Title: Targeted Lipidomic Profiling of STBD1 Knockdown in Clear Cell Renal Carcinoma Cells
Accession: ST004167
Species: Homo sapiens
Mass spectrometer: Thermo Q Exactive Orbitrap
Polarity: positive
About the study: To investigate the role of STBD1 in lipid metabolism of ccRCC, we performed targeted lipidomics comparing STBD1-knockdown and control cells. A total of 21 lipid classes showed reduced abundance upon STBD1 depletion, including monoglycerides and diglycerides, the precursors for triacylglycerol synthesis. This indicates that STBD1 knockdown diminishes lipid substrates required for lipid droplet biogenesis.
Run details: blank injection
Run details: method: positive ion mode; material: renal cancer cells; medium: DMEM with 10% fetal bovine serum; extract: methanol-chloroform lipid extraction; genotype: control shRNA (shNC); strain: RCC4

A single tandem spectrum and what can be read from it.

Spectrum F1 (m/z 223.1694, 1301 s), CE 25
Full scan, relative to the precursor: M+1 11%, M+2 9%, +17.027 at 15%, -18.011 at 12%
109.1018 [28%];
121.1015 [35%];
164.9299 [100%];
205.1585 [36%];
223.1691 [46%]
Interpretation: C14H23O2+; most likely C14H22O2 as [M+H]+. No structure assigned.
